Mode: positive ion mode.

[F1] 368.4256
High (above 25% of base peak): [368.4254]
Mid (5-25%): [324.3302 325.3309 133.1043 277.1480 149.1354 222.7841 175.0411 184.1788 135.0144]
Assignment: Tentative composition C25H54N+. A better scan would help confirm this. It comes off at 12.1 min.

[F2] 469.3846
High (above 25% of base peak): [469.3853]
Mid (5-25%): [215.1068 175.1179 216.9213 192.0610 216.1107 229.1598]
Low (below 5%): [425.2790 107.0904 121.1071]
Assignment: No confident match or formula. It comes off at 10.2 min.

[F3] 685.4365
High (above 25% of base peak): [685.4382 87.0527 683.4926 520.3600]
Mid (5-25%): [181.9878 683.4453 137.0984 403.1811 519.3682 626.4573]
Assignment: Ion formula C42H63NaO4P+; adduct and structure open. Another ion of the same compound would help confirm this. It comes off at 10.6 min.

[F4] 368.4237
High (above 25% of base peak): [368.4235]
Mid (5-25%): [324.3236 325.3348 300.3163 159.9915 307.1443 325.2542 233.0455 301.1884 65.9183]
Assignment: Tentative composition C25H54N+. A better scan would help confirm this. It comes off at 11.6 min.

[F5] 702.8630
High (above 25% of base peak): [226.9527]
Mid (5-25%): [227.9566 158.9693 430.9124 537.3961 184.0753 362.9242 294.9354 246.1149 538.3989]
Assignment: Reads as salt cluster ion (C10H6O16F6Na9+). A better scan would help confirm this. Estimated probability 0.89. It comes off at 13.2 min.

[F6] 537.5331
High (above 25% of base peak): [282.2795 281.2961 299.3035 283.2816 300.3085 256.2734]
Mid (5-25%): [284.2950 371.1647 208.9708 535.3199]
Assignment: Tentative composition C34H69N2O2+. Much of the strong signal is not assigned to this ion. It comes off at 10.7 min.

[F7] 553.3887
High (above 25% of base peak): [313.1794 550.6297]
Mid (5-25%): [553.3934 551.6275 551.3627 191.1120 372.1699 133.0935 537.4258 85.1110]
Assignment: Tentative composition C33H54NaO5+. A better scan would help confirm this. Much of the strong signal is not assigned to this ion. It comes off at 11.0 min.

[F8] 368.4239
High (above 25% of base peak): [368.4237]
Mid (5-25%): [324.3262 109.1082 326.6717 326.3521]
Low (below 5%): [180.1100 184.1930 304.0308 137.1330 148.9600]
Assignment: Tentative composition C25H54N+. It comes off at 13.2 min.

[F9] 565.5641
High (above 25% of base peak): [282.2797 [C18H36NO+] 310.3112 [C20H40NO+] 311.3115]
Mid (5-25%): [299.3085 309.3261 [C20H41N2+] 281.2953 [C18H37N2+] 282.3226 327.3399 283.2871 109.1136]
Assignment: Tentative composition C36H73N2O2+. Estimated probability 0.58. It comes off at 10.9 min.
Chance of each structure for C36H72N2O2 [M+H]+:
- N-[2-(hexadecanoylamino)ethyl]octadecanamide, CCCCCCCCCCCCCCCCCC(=O)NCCNC(=O)CCCCCCCCCCCCCCC (0.20)
- N-[4-(hexadecanoylamino)butyl]hexadecanamide, CCCCCCCCCCCCCCCC(=O)NCCCCNC(=O)CCCCCCCCCCCCCCC (0.06)
- not listed (0.74)

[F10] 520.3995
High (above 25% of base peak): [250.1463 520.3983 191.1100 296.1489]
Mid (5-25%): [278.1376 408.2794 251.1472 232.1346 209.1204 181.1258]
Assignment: Tentative composition C31H54NO5+. A better scan would help confirm this. It comes off at 10.3 min.

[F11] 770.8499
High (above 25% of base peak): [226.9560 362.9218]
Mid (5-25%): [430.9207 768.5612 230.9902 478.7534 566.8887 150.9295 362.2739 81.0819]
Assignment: Reads as salt cluster ion (C11H7O18F6Na10+). A better scan would help confirm this. Estimated probability 0.88. It comes off at 13.2 min.

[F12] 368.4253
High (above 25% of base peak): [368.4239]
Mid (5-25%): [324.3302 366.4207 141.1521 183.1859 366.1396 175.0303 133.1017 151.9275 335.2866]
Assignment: Tentative composition C25H54N+. A better scan would help confirm this. It comes off at 10.8 min.

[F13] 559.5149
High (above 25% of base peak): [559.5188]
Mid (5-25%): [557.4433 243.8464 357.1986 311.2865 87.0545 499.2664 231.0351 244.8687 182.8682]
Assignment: Tentative composition C34H68N2NaO2+. Another ion of the same compound would help confirm this. It comes off at 10.7 min.

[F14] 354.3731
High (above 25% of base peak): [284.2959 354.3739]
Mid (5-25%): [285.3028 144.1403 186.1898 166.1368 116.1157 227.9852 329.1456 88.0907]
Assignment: Tentatively N-undecyldodecanamide, CCCCCCCCCCCNC(=O)CCCCCCCCCCC or a related isomer (C23H47NO, [M+H]+). It comes off at 10.4 min.

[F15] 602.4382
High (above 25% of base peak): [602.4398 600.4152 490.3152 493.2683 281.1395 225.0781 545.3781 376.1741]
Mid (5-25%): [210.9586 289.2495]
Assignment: Tentative composition C34H61NNaO6+. A better scan would help confirm this. It comes off at 10.4 min.

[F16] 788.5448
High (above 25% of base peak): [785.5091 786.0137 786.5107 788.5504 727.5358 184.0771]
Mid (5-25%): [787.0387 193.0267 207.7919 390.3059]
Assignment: Tentative composition C42H79NO10P+. A better scan would help confirm this. It comes off at 10.6 min.

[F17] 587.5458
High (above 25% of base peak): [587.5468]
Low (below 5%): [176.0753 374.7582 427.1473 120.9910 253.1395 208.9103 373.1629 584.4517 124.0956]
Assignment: Tentative composition C36H72N2NaO2+. Another ion of the same compound would help confirm this. It comes off at 11.0 min.

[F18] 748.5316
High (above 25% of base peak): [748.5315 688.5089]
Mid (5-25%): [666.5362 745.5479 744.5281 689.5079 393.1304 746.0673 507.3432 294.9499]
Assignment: Mass differences fit C2H4O2 to 688.5089. It comes off at 11.1 min.

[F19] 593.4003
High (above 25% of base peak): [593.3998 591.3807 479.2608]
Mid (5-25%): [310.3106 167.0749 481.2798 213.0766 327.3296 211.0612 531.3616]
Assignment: Tentative composition C32H58NaO8+. A better scan would help confirm this. It comes off at 10.2 min.

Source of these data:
Organism: Mus musculus
Acquired on: maXis
Method: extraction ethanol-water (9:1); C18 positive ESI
Sex: female
Health: healthy
Extract: ethanol-water (9:1)
Genotype: specific pathogen free
Study: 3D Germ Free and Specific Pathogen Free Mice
